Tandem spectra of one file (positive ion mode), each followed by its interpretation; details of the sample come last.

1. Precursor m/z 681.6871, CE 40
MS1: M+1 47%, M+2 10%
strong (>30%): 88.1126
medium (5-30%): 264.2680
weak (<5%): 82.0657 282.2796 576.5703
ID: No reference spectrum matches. Ranked ion formulas (unconfirmed): C43H89N2O3+ 0.57. Top candidate: [M+H]+ of C43H88N2O3. If C43H89N2O3+: fragment formulas: 264.2680 C18H34N+, 88.1126 C5H14N+. It comes off at 13.6 min.

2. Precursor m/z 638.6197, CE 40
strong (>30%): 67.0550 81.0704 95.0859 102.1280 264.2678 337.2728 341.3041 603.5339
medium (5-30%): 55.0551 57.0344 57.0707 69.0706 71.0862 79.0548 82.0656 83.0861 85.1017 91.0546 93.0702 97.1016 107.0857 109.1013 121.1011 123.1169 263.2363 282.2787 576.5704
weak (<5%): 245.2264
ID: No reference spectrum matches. No formula scored well. Fragments with one fitting formula: 123.1169 C9H15+, 121.1011 C9H13+, 109.1013 C8H13+, 107.0857 C8H11+, 102.1280 C6H16N+, 97.1016 C7H13+, 95.0859 C7H11+, 93.0702 C7H9+, 91.0546 C7H7+, 85.1017 C6H13+, 83.0861 C6H11+, 82.0656 C5H8N+, 81.0704 C6H9+, 79.0548 C6H7+, 71.0862 C5H11+, 69.0706 C5H9+, 67.0550 C5H7+, 57.0707 C4H9+, 57.0344 C3H5O+, 55.0551 C4H7+. The spectrum may be mixed. It comes off at 13.6 min.

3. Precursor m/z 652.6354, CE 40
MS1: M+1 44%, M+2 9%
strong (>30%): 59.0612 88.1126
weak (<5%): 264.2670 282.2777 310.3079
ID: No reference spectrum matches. No formula scored well. Fragments with one fitting formula: 88.1126 C5H14N+, 59.0612 C2H7N2+. It comes off at 13.6 min.

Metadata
Species: Mus musculus
Mass spectrometer: Thermo Q Exactive Plus Orbitrap
Study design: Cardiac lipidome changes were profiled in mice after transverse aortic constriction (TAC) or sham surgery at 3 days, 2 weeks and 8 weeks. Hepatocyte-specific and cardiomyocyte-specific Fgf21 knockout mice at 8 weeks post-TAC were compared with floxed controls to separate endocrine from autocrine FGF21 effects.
Treatment: sham surgery (control)
Genotype: Fgf21 floxed control (wild type)
Material: heart
Method: positive ion mode, reversed phase C18
Time: 2 weeks post-surgery
Project: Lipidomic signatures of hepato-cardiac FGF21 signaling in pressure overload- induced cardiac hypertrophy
